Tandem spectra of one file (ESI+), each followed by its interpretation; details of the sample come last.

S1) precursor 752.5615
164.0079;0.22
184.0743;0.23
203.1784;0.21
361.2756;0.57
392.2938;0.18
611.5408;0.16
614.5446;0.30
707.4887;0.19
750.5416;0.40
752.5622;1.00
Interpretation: Best ion formula, uncertain: C43H79NO7P+. Likely class: Glycerophospholipids. Observed at 776 s.
Fragment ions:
- m/z 203.1784 C15H23+
- m/z 361.2756 C23H37O3+
- m/z 611.5408 C41H71O3+
- m/z 752.5622 C43H79NO7P+ precursor

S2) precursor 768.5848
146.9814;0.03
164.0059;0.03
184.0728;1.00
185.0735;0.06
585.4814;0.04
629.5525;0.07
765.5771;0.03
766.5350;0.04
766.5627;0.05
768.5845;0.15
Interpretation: Likely the lipid PC O-36:4 (C44H82NO7P, [M+H]+). A better scan would help confirm this. Observed at 776 s.
Fragment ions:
- m/z 184.0728 C5H15NO4P+
- m/z 585.4814 C38H65O4+
- m/z 629.5525 C41H73O4+
- m/z 768.5845 C44H83NO7P+ precursor

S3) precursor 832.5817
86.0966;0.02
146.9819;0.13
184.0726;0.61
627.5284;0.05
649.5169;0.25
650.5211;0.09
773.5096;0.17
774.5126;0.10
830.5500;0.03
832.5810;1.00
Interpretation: Best ion formula, uncertain: C46H84NNaO8P+. Likely class: Glycerophospholipids. Observed at 777 s.
Fragment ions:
- m/z 146.9819 C2H5NaO4P+
- m/z 773.5096 C43H75NaO8P+ (loss of C3H9N)
- m/z 832.5810 C46H84NNaO8P+ precursor

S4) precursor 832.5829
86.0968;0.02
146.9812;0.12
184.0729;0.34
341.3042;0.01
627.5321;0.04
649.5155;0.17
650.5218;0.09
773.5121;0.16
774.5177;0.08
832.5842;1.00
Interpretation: Best ion formula, uncertain: C46H84NNaO8P+. Likely class: Glycerophospholipids. Observed at 779 s.
Fragment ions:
- m/z 86.0968 C5H12N+
- m/z 146.9812 C2H5NaO4P+
- m/z 341.3042 C21H41O3+
- m/z 773.5121 C43H75NaO8P+ (loss of C3H9N)
- m/z 832.5842 C46H84NNaO8P+ precursor

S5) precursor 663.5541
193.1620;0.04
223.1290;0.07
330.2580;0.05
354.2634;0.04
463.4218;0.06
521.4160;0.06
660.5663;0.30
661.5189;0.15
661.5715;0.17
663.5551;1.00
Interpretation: Unknown. Observed at 781 s.

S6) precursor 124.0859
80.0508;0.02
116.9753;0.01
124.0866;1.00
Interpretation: C6H10N3+; most likely C6H9N3 as [M+H]+. No structure assigned. A better scan would help confirm this. Observed at 785 s.
Structure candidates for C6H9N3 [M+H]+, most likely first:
- 0.17 2,5-dimethylpyrimidin-4-amine, Cc1ncc(C)c(N)n1
- 0.06 benzene-1,3,5-triamine, Nc1cc(N)cc(N)c1
- 0.04 2-amino-4,6-dimethylpyrimidine, Cc1cc(C)nc(N)n1
- 0.73 none of these
Fragment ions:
- m/z 80.0508 C5H6N+ (loss of CH4N2)
- m/z 124.0866 C6H10N3+ precursor

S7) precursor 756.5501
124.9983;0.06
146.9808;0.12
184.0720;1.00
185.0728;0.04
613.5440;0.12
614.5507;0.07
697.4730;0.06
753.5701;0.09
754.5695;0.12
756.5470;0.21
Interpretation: Likely the lipid PC 34:3 (C42H78NO8P, [M+H]+). Observed at 786 s.
Fragment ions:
- m/z 124.9983 C2H6O4P+
- m/z 184.0720 C5H15NO4P+
- m/z 614.5507 C40H72NO3+
- m/z 697.4730 C39H70O8P+ (loss of C3H9N)
- m/z 756.5470 C42H79NO8P+ precursor

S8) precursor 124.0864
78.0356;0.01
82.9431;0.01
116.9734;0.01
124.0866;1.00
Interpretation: The ion is C6H10N3+. A better scan would help confirm this. Observed at 786 s.

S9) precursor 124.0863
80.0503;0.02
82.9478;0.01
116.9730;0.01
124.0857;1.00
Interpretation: The ion is C6H10N3+. A better scan would help confirm this. Observed at 787 s.

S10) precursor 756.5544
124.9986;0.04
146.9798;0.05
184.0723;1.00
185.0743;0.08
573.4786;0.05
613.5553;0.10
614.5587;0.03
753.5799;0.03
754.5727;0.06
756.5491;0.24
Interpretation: C42H79NO8P+; most likely C42H78NO8P as [M+H]+. No structure assigned. Observed at 788 s.
Fragment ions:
- m/z 124.9986 C2H6O4P+
- m/z 184.0723 C5H15NO4P+
- m/z 613.5553 C41H73O3+
- m/z 756.5491 C42H79NO8P+ precursor

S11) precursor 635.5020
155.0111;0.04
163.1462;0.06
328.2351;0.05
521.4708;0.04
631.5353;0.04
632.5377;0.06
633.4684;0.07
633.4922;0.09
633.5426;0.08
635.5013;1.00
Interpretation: Best ion formula, uncertain: C40H68NaO4+. Another ion of the same compound would help confirm this. Observed at 788 s.

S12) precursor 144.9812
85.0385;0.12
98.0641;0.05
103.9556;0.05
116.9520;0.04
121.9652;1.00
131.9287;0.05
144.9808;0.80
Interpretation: Likely inorganic or metal-containing ion. A better scan would help confirm this. Observed at 793 s.

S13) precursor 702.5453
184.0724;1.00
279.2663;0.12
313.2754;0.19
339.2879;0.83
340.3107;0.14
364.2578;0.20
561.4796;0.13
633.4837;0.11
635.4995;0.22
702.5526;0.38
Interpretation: Best ion formula, uncertain: C39H77NO7P+. Observed at 794 s.
Fragment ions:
- m/z 184.0724 C5H15NO4P+
- m/z 279.2663 C19H35O+
- m/z 313.2754 C19H37O3+
- m/z 339.2879 C21H39O3+
- m/z 364.2578 C18H39NO4P+
- m/z 633.4837 C35H70O7P+ (loss of C4H7N)
- m/z 635.4995 C35H72O7P+ (loss of C4H5N)

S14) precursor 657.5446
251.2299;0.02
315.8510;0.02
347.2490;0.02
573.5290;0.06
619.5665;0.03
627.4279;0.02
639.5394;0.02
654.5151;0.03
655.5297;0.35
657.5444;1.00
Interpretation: Best ion formula, uncertain: C40H74NaO5+. A better scan would help confirm this. Observed at 795 s.

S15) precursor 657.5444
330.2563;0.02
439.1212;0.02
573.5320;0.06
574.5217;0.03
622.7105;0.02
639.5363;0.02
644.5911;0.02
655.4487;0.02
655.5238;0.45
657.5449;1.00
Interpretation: Best ion formula, uncertain: C40H74NaO5+. A better scan would help confirm this. Observed at 796 s.

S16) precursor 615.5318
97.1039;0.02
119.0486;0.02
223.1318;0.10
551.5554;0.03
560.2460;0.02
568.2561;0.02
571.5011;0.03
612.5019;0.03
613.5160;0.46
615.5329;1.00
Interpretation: Best ion formula, uncertain: C40H71O4+. A better scan would help confirm this. Observed at 797 s.

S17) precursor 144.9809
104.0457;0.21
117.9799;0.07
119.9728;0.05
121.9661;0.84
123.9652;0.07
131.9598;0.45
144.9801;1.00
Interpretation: Best ion formula, uncertain: C2H7ClO3P+. A better scan would help confirm this. Some main peaks are unassigned, so the spectrum may be mixed. Observed at 798 s.

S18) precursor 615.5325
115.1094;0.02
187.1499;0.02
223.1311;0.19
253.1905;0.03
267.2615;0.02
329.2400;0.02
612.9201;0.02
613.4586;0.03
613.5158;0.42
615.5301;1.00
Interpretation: Best ion formula, uncertain: C40H71O4+. A better scan would help confirm this. Observed at 798 s.

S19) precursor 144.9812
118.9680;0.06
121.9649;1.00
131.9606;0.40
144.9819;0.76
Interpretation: Likely inorganic or metal-containing ion. A better scan would help confirm this. Observed at 799 s.

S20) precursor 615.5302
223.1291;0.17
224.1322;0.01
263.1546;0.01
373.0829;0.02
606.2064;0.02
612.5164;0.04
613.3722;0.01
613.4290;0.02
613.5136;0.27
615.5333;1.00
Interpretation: Best ion formula, uncertain: C40H71O4+. A better scan would help confirm this. Observed at 799 s.

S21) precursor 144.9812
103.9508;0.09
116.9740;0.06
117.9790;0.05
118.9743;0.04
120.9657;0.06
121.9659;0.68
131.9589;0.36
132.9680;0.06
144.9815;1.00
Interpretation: Likely inorganic or metal-containing ion. Observed at 800 s.

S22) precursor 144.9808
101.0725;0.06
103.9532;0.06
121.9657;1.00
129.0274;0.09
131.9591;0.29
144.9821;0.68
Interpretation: Likely inorganic or metal-containing ion. Observed at 801 s.

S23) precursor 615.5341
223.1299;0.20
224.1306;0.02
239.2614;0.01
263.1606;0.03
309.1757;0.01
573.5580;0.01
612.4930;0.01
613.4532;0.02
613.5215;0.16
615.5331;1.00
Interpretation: Best ion formula, uncertain: C40H71O4+. A better scan would help confirm this. Observed at 802 s.

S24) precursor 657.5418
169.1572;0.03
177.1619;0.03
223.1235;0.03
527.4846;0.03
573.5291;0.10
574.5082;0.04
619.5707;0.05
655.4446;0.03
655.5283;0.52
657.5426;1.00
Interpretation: Best ion formula, uncertain: C40H74NaO5+. A better scan would help confirm this. Observed at 802 s.

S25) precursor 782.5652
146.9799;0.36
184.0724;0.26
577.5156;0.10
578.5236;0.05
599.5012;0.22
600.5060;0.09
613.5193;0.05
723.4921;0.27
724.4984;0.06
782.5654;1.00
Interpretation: The ion is C42H82NNaO8P+. Likely class: Glycerophospholipids. Observed at 803 s.
Fragment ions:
- m/z 723.4921 C39H73NaO8P+ (loss of C3H9N)
- m/z 782.5654 C42H82NNaO8P+ precursor

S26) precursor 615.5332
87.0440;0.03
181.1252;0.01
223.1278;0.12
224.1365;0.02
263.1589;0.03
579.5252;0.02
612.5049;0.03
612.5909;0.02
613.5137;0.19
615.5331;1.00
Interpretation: Best ion formula, uncertain: C40H71O4+. A better scan would help confirm this. Observed at 803 s.

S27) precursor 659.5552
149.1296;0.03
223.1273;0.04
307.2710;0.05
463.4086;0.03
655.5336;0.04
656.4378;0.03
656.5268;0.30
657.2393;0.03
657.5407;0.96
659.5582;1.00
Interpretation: Best ion formula, uncertain: C42H75O5+. A better scan would help confirm this. Observed at 803 s.

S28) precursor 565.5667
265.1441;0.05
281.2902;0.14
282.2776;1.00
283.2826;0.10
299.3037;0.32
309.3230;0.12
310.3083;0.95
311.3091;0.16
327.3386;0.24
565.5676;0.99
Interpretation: Tentatively N-[2-(hexadecanoylamino)ethyl]octadecanamide, CCCCCCCCCCCCCCCCCC(=O)NCCNC(=O)CCCCCCCCCCCCCCC or a related isomer (C36H72N2O2, [M+H]+). Observed at 806 s.
Structure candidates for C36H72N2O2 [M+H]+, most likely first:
- 0.60 N-[2-(hexadecanoylamino)ethyl]octadecanamide, CCCCCCCCCCCCCCCCCC(=O)NCCNC(=O)CCCCCCCCCCCCCCC
- 0.40 none of these
Fragment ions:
- m/z 282.2776 C18H36NO+
- m/z 299.3037 C18H39N2O+
- m/z 309.3230 C20H41N2+
- m/z 310.3083 C20H40NO+
- m/z 327.3386 C20H43N2O+
- m/z 565.5676 C36H73N2O2+ precursor

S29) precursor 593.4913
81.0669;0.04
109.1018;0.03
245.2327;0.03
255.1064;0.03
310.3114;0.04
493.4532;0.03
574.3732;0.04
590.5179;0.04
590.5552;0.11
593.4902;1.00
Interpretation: Best ion formula, uncertain: C38H66NaO3+. Another ion of the same compound would help confirm this. Observed at 812 s.

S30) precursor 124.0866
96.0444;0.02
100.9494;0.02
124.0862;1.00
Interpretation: The ion is C6H10N3+. A better scan would help confirm this. Observed at 818 s.

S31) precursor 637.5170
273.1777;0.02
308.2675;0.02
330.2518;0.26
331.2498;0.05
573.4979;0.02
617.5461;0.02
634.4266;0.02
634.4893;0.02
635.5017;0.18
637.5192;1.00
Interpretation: Best ion formula, uncertain: C40H70NaO4+. Another ion of the same compound would help confirm this. Observed at 820 s.
Fragment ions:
- m/z 573.4979 C39H66NaO+ (loss of CH2O2 + H2O)
- m/z 637.5192 C40H70NaO4+ precursor

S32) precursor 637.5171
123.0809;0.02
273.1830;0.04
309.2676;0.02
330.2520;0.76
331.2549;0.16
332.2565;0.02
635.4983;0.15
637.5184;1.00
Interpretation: Best ion formula, uncertain: C40H70NaO4+. Another ion of the same compound would help confirm this. Observed at 821 s.

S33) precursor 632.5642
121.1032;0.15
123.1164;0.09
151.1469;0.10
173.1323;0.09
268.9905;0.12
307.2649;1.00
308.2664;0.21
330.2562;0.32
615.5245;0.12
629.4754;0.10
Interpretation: Best ion formula, uncertain: C40H74NO4+. A better scan would help confirm this. Observed at 822 s.
Fragment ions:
- m/z 123.1164 C9H15+
- m/z 151.1469 C11H19+
- m/z 173.1323 C13H17+
- m/z 307.2649 C20H35O2+

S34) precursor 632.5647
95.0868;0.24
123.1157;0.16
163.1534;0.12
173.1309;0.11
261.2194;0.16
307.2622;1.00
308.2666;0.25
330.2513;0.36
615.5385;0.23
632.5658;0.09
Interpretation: Best ion formula, uncertain: C40H74NO4+. A better scan would help confirm this. Observed at 823 s.
Fragment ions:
- m/z 95.0868 C7H11+
- m/z 123.1157 C9H15+
- m/z 173.1309 C13H17+
- m/z 261.2194 C18H29O+
- m/z 307.2622 C20H35O2+
- m/z 615.5385 C40H71O4+ (loss of NH3)
- m/z 632.5658 C40H74NO4+ precursor

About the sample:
Instrument: maXis
Run type: blank
Dataset: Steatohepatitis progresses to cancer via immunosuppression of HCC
